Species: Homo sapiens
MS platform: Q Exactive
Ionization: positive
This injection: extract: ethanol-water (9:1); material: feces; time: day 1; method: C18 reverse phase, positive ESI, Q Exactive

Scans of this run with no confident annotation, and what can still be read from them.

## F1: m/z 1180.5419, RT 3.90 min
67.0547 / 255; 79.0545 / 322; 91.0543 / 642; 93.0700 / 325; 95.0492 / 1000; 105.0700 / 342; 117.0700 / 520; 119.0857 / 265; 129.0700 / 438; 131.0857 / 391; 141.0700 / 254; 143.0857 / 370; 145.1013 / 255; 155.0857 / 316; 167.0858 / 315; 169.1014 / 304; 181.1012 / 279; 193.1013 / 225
Small ions: 169.1014 C13H13+, 155.0857 C12H11+, 145.1013 C11H13+, 143.0857 C11H11+, 141.0700 C11H9+, 131.0857 C10H11+, 129.0700 C10H9+, 119.0857 C9H11+, 117.0700 C9H9+, 105.0700 C8H9+, 93.0700 C7H9+, 91.0543 C7H7+, 79.0545 C6H7+, 67.0547 C5H7+. Commonly read as 91.0543 (benzyl or tropylium), though other structures fit.

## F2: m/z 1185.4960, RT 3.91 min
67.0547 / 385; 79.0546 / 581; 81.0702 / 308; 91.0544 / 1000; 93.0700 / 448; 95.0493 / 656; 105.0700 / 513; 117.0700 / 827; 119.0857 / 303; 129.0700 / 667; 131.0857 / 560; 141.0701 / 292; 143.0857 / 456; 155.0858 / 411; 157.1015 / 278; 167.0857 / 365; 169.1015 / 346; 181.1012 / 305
Small ions: 169.1015 C13H13+, 157.1015 C12H13+, 155.0858 C12H11+, 143.0857 C11H11+, 141.0701 C11H9+, 131.0857 C10H11+, 129.0700 C10H9+, 119.0857 C9H11+, 117.0700 C9H9+, 105.0700 C8H9+, 93.0700 C7H9+, 91.0544 C7H7+, 81.0702 C6H9+, 79.0546 C6H7+, 67.0547 C5H7+. Commonly read as 91.0544 (benzyl or tropylium), though other structures fit.

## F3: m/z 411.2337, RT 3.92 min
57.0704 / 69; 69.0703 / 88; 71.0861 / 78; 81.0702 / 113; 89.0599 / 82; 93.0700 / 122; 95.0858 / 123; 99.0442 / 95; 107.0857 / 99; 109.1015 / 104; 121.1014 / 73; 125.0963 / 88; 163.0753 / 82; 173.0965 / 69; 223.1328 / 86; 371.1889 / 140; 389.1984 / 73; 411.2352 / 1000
Best ion formula, uncertain: C20H36NaO7+. This scan alone may not settle the call. (p = 0.71).
Peak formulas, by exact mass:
  m/z 57.0704 C4H9+
  m/z 69.0703 C5H9+
  m/z 71.0861 C5H11+
  m/z 81.0702 C6H9+
  m/z 89.0599 C4H9O2+
  m/z 93.0700 C7H9+
  m/z 95.0858 C7H11+
  m/z 99.0442 C5H7O2+
  m/z 107.0857 C8H11+
  m/z 109.1015 C8H13+
  m/z 121.1014 C9H13+
  m/z 125.0963 C8H13O+
  m/z 163.0753 C10H11O2+
  m/z 173.0965 C12H13O+
  m/z 223.1328 C13H19O3+
  m/z 411.2352 C20H36NaO7+ precursor

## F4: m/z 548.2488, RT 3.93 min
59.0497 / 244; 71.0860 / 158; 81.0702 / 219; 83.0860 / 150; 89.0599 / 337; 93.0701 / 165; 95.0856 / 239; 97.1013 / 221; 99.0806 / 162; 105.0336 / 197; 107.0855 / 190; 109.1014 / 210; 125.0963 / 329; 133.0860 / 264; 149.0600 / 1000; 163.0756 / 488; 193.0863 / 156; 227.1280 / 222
Best ion formula, uncertain: C28H38NO10+. (p = 0.57).
Peak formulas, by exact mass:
  m/z 59.0497 C3H7O+
  m/z 71.0860 C5H11+
  m/z 81.0702 C6H9+
  m/z 83.0860 C6H11+
  m/z 89.0599 C4H9O2+
  m/z 93.0701 C7H9+
  m/z 95.0856 C7H11+
  m/z 97.1013 C7H13+
  m/z 99.0806 C6H11O+
  m/z 105.0336 C7H5O+
  m/z 107.0855 C8H11+
  m/z 109.1014 C8H13+
  m/z 125.0963 C8H13O+
  m/z 133.0860 C6H13O3+
  m/z 149.0600 C9H9O2+
  m/z 163.0756 C10H11O2+
  m/z 193.0863 C11H13O3+
  m/z 227.1280 C12H19O4+
Possible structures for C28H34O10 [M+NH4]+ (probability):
  bis[2-(2-benzoyloxyethoxy)ethyl] hexanedioate, O=C(CCCCC(=O)OCCOCCOC(=O)c1ccccc1)OCCOCCOC(=O)c1ccccc1: 30%
  not listed: 70%

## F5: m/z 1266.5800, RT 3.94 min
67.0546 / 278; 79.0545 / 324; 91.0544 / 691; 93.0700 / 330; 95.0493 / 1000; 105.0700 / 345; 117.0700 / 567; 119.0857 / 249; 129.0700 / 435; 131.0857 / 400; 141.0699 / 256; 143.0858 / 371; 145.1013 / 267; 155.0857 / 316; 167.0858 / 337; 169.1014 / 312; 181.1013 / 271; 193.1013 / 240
Small ions: 169.1014 C13H13+, 155.0857 C12H11+, 145.1013 C11H13+, 143.0858 C11H11+, 141.0699 C11H9+, 131.0857 C10H11+, 129.0700 C10H9+, 119.0857 C9H11+, 117.0700 C9H9+, 105.0700 C8H9+, 93.0700 C7H9+, 91.0544 C7H7+, 79.0545 C6H7+, 67.0546 C5H7+. Commonly read as 91.0544 (benzyl or tropylium), though other structures fit.

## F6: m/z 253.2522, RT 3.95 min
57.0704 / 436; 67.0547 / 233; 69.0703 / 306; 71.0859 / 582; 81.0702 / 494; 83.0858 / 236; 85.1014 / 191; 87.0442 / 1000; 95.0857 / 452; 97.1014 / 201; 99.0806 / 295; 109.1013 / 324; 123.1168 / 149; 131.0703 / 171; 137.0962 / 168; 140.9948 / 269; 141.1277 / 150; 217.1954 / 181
The ion is C17H33O+. (p = 0.98).
Peak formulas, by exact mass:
  m/z 57.0704 C4H9+
  m/z 67.0547 C5H7+
  m/z 69.0703 C5H9+
  m/z 71.0859 C5H11+
  m/z 81.0702 C6H9+
  m/z 83.0858 C6H11+
  m/z 85.1014 C6H13+
  m/z 95.0857 C7H11+
  m/z 97.1014 C7H13+
  m/z 99.0806 C6H11O+
  m/z 109.1013 C8H13+
  m/z 123.1168 C9H15+
  m/z 141.1277 C9H17O+

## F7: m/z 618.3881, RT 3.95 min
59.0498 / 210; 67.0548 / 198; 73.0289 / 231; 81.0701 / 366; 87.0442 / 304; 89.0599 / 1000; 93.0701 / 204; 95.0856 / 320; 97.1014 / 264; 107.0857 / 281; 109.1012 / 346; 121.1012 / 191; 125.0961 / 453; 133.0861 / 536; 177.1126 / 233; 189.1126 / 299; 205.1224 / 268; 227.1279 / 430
Ion C31H56NO11+, likely [M+NH4]+ of C31H52O11; structure open. This scan alone may not settle the call. (p = 0.87).
Peak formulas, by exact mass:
  m/z 59.0498 C3H7O+
  m/z 67.0548 C5H7+
  m/z 73.0289 C3H5O2+
  m/z 81.0701 C6H9+
  m/z 87.0442 C4H7O2+
  m/z 89.0599 C4H9O2+
  m/z 93.0701 C7H9+
  m/z 95.0856 C7H11+
  m/z 97.1014 C7H13+
  m/z 107.0857 C8H11+
  m/z 109.1012 C8H13+
  m/z 121.1012 C9H13+
  m/z 125.0961 C8H13O+
  m/z 133.0861 C6H13O3+
  m/z 177.1126 C8H17O4+
  m/z 189.1126 C9H17O4+
  m/z 205.1224 C13H17O2+
  m/z 227.1279 C12H19O4+

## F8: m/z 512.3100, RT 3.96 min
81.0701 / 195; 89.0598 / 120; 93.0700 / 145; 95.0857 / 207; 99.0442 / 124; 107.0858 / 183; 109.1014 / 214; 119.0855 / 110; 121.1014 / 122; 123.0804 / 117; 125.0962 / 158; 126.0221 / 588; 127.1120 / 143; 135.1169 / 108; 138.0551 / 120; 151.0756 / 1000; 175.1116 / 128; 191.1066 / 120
Small ions: 135.1169 C10H15+, 121.1014 C9H13+, 119.0855 C9H11+, 109.1014 C8H13+, 107.0858 C8H11+, 95.0857 C7H11+, 93.0700 C7H9+, 89.0598 C4H9O2+, 81.0701 C6H9+.

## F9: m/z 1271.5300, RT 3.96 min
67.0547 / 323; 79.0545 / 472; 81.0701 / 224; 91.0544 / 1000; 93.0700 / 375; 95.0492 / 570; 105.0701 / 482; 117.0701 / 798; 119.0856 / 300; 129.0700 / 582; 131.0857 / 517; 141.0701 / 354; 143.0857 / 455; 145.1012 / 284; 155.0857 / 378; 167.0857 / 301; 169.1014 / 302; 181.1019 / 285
Small ions: 169.1014 C13H13+, 155.0857 C12H11+, 145.1012 C11H13+, 143.0857 C11H11+, 141.0701 C11H9+, 131.0857 C10H11+, 129.0700 C10H9+, 119.0856 C9H11+, 117.0701 C9H9+, 105.0701 C8H9+, 93.0700 C7H9+, 91.0544 C7H7+, 81.0701 C6H9+, 79.0545 C6H7+, 67.0547 C5H7+. Commonly read as 91.0544 (benzyl or tropylium), though other structures fit.

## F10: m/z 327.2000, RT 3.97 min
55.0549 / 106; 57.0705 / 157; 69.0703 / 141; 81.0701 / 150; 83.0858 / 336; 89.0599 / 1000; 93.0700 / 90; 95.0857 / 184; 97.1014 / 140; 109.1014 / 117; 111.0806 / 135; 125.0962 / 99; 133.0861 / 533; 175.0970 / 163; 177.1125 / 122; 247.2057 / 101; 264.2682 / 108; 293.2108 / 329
Likely heptaethylene glycol, OCCOCCOCCOCCOCCOCCOCCO (C14H30O8, [M+H]+). (p = 0.79).
Peak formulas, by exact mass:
  m/z 55.0549 C4H7+
  m/z 57.0705 C4H9+
  m/z 69.0703 C5H9+
  m/z 81.0701 C6H9+
  m/z 83.0858 C6H11+
  m/z 89.0599 C4H9O2+ (piece *CCOCCO)
  m/z 93.0700 C7H9+
  m/z 95.0857 C7H11+
  m/z 97.1014 C7H13+
  m/z 109.1014 C8H13+
  m/z 111.0806 C7H11O+
  m/z 125.0962 C8H13O+
  m/z 133.0861 C6H13O3+ (piece *CCOCCOCCO)
  m/z 175.0970 C8H15O4+
  m/z 177.1125 C8H17O4+ (piece *CCOCCOCCOCCO)
Possible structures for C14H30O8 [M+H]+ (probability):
  heptaethylene glycol, OCCOCCOCCOCCOCCOCCOCCO: 79%
  not listed: 21%

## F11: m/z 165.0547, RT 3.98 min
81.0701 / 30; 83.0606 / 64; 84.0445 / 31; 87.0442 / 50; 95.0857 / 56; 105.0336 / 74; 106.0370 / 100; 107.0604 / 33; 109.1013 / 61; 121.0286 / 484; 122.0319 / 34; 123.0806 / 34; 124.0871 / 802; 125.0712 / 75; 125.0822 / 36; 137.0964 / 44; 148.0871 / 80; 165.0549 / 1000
Best ion formula, uncertain: C9H9O3+.

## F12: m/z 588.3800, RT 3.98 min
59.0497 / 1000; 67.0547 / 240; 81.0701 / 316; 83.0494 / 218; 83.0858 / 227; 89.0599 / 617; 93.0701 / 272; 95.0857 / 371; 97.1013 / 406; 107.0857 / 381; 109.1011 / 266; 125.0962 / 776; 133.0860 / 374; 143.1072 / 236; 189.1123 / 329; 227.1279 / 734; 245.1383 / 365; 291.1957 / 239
Small ions: 143.1072 C8H15O2+, 109.1011 C8H13+, 107.0857 C8H11+, 97.1013 C7H13+, 95.0857 C7H11+, 93.0701 C7H9+, 89.0599 C4H9O2+, 83.0858 C6H11+, 81.0701 C6H9+, 67.0547 C5H7+, 59.0497 C3H7O+. Commonly read as 89.0599 (polyethylene glycol unit), though other structures fit.

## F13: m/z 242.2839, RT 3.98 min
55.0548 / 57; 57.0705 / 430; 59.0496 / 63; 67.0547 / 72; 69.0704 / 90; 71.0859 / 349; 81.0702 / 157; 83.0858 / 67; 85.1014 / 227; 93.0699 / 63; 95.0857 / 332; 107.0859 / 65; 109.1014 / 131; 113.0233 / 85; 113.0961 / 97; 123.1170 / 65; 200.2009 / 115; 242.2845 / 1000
The ion is C16H36N+. This scan alone may not settle the call.

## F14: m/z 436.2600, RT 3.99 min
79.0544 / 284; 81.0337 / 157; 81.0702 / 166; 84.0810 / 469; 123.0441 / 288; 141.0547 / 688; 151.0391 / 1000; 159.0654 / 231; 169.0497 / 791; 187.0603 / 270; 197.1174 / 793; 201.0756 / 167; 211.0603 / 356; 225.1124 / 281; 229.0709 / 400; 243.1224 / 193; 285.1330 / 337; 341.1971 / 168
Best ion formula, uncertain: C26H34N3O3+. (p = 0.68).
Peak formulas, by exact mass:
  m/z 79.0544 C6H7+
  m/z 81.0337 C5H5O+
  m/z 81.0702 C6H9+
  m/z 84.0810 C5H10N+
  m/z 123.0441 C7H7O2+
  m/z 141.0547 C7H9O3+
  m/z 151.0391 C8H7O3+
  m/z 197.1174 C11H17O3+
  m/z 225.1124 C10H15N3O3+•
  m/z 341.1971 C21H27NO3+•
Possible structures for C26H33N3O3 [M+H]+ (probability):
  sunobinop, O=C(O)c1nc2ccccc2n(C2CC3CCCC(C2)N3C2CC3CCCC(C3)C2)c1=O: 46%
  not listed: 54%

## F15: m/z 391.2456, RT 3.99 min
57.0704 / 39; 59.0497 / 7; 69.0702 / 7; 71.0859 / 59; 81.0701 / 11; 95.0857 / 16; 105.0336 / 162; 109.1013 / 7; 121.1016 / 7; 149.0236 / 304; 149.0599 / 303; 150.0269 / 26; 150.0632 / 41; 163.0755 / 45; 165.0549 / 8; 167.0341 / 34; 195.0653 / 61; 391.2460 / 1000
Ion C21H36NaO5+, likely [M+Na]+ of C21H36O5; structure open. This scan alone may not settle the call. (p = 0.87).
Peak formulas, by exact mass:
  m/z 57.0704 C4H9+
  m/z 71.0859 C5H11+
  m/z 95.0857 C7H11+
  m/z 105.0336 C7H5O+
  m/z 149.0236 C8H5O3+
  m/z 149.0599 C9H9O2+
  m/z 163.0755 C10H11O2+
  m/z 167.0341 C8H7O4+
  m/z 195.0653 C10H11O4+
  m/z 391.2460 C21H36NaO5+ precursor
